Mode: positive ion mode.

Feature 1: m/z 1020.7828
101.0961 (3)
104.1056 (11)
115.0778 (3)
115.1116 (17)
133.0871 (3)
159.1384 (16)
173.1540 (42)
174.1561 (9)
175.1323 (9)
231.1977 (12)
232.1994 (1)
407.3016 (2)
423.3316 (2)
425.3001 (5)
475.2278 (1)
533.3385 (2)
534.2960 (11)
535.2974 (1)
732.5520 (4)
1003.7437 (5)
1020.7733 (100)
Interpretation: Neutral losses: NH3 to 1003.7437. Small ions: 173.1540 C10H21O2+, 159.1384 C9H19O2+. No formula scored well. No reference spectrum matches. RT = 3.7 min

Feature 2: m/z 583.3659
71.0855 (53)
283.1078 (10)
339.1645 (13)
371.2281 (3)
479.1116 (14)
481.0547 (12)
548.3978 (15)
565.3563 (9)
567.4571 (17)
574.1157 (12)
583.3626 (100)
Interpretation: Best ion formula, uncertain: C30H56KO8+. Another ion of the same compound would help confirm this. RT = 3.9 min

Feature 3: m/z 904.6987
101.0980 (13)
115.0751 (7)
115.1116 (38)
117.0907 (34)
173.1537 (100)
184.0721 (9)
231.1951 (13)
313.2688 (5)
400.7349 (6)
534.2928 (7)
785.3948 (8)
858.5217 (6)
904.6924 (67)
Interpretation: Peaks explained: 173.1537 C10H21O2+, 117.0907 C6H13O2+, 115.1116 C7H15O+. Best ion formula, uncertain: C46H98NO15+. RT = 3.6 min.
Ranked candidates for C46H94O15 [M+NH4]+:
  CCCCOCC(C)OCC(C)OCC(C)OCC(C)OCC(C)OCC(C)OCC(C)OCC(C)OCC(C)OCC(C)OCC(C)OCC(C)OCC(C)OCC(C)O 43%
  CCCCOC(C)COC(C)COC(C)COC(C)COC(C)COC(C)COC(C)COC(C)COC(C)COC(C)COC(C)COC(C)COC(C)COC(C)CO 9%
  not listed 48%

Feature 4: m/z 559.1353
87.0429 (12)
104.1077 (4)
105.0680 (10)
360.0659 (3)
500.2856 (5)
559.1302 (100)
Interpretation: Small ions: 104.1077 C5H14NO+, 87.0429 C4H7O2+. No formula scored well. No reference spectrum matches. RT = 3.9 min

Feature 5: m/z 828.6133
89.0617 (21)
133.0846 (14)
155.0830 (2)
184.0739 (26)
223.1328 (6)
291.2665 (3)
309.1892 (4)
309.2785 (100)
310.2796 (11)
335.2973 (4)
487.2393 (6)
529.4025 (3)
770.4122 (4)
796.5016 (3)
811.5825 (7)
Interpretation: Fragments: 487.2393 C20H39O13+, 309.2785 C20H37O2+. [M+NH4]+ of C42H82O14; a weak lead is CCCCCCCCC=CCCCCCCCC(=O)OCCOCCOCCOCCOCCOCCOCCOCCOCCOCCOCCOCCO or something close to it. RT = 4.0 min.
Ranked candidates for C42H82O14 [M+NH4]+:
  CCCCCCCCC=CCCCCCCCC(=O)OCCOCCOCCOCCOCCOCCOCCOCCOCCOCCOCCOCCO 63%
  not listed 37%

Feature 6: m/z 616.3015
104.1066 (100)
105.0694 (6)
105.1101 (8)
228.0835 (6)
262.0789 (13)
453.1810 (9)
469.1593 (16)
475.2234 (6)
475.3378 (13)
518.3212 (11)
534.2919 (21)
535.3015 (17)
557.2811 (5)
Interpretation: Neutral losses: H3PO4 to 518.3212. Small ions: 105.0694 C8H9+, 104.1066 C5H14NO+. No formula scored well. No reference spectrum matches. RT = 3.7 min

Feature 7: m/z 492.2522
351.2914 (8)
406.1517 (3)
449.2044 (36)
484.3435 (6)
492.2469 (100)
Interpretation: A weak lead: LPE 16:0, C21H44NO7P, [M+K]+. Another ion of the same compound would help confirm this. RT = 3.7 min

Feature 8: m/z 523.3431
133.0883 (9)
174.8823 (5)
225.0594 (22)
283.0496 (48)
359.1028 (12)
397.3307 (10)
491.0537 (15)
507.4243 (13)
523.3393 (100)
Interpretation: Best ion formula, uncertain: C28H52KO6+. Another ion of the same compound would help confirm this. RT = 4.7 min

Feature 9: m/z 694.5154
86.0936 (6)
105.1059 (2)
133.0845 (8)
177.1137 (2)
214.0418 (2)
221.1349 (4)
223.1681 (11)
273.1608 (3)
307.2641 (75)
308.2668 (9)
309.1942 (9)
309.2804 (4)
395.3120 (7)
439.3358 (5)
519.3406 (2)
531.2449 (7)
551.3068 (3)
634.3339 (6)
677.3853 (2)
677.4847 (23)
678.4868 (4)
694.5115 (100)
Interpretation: Neutral losses: NH3 to 677.4847. Fragment formulas: 677.4847 C36H69O11+, 309.2804 C20H37O2+, 307.2641 C20H35O2+, 223.1681 C14H23O2+. Best ion formula, uncertain: C36H72NO11+. RT = 3.7 min.
Ranked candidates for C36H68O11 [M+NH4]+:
  CCCCCC=CCC=CCCCCCCCC(=O)OCCOCCOCCOCCOCCOCCOCCOCCOCCO (in silico) 20%
  not listed 80%

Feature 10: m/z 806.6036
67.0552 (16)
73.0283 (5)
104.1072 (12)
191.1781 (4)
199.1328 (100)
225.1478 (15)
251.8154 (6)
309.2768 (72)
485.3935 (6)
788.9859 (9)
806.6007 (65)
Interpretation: Small ions: 104.1072 C5H14NO+, 73.0283 C3H5O2+, 67.0552 C5H7+. No formula scored well. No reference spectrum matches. RT = 4.5 min

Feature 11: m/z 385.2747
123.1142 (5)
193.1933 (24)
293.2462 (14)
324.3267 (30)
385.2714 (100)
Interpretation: Best ion formula, uncertain: C20H42KO4+. Another ion of the same compound would help confirm this. RT = 4.2 min

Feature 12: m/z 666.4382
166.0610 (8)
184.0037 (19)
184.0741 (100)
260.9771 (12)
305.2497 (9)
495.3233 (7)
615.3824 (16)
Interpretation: A weak lead: PC 25:1;O2, C33H64NO10P, [M+H]+. This scan alone may not settle the call. RT = 3.7 min

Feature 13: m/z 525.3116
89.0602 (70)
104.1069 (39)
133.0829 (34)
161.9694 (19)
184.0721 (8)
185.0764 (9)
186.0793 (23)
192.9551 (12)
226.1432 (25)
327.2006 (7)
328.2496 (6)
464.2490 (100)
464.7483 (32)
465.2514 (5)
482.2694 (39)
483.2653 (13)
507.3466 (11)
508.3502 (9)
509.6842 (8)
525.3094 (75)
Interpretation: Small ions: 104.1069 C5H14NO+, 89.0602 C4H9O2+. No formula scored well. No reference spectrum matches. RT = 3.7 min

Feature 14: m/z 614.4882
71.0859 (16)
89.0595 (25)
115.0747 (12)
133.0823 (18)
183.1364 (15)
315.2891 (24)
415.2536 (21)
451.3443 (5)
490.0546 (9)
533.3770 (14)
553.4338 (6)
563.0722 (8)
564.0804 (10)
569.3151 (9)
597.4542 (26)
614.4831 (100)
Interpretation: Neutral losses: NH3 to 597.4542. Fragment formulas: 597.4542 C31H65O10+, 415.2536 C18H39O10+, 315.2891 C19H39O3+, 89.0595 C4H9O2+. Best ion formula, uncertain: C31H68NO10+. RT = 4.6 min.
Ranked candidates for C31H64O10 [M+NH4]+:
  CCCCCCCCCCCCCOCCOCCOCCOCCOCCOCCOCCOCCOCCO 34%
  not listed 66%

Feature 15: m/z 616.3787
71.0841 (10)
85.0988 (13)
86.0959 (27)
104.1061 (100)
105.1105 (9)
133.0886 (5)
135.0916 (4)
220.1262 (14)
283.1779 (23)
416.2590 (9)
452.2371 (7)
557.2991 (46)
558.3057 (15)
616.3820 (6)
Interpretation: Neutral losses: C3H9N to 557.2991. Small ions: 104.1061 C5H14NO+, 86.0959 C5H12N+. No formula scored well. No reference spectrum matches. RT = 4.8 min

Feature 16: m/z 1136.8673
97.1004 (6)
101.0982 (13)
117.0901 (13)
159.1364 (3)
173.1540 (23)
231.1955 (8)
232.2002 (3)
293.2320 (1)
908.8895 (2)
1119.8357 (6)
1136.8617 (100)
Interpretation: Neutral losses: NH3 to 1119.8357. Small ions: 173.1540 C10H21O2+, 97.1004 C7H13+. No formula scored well. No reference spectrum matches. RT = 3.9 min

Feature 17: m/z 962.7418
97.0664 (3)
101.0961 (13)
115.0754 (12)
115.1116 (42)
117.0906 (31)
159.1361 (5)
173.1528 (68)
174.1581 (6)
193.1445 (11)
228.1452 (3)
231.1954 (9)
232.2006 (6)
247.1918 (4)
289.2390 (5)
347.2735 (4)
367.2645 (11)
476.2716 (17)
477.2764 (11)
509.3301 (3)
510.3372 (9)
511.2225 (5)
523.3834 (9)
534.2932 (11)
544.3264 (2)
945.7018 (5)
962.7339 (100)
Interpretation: Fragments: 476.2716 C19H42NO12+, 173.1528 C10H21O2+, 117.0906 C6H13O2+, 115.1116 C7H15O+. Best ion formula, uncertain: C49H104NO16+. RT = 3.6 min

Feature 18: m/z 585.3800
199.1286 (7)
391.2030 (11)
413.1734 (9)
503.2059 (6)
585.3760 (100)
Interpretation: Best ion formula, uncertain: C30H58KO8+. Another ion of the same compound would help confirm this. RT = 4.3 min

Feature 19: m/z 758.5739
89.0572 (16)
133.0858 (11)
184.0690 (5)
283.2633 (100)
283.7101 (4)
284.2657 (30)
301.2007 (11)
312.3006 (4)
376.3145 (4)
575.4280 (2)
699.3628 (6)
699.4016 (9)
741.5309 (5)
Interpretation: Assigned ions: 301.2007 C16H29O5+, 283.2633 C18H35O2+. [M+NH4]+ of C38H76O13; a weak lead is CCCCCCCCCCCCCCCC(=O)OCCOCCOCCOCCOCCOCCOCCOCCOCCOCCOCCO or something close to it. RT = 4.0 min.
Ranked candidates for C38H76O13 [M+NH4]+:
  CCCCCCCCCCCCCCCC(=O)OCCOCCOCCOCCOCCOCCOCCOCCOCCOCCOCCO 70%
  not listed 30%

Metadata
Acquired on: 6560 Q-TOF LC/MS
Study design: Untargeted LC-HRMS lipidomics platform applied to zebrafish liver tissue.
Run type: pooled QC
Study: Lipidomics of zebrafish liver tissues
Keywords: lipidomics
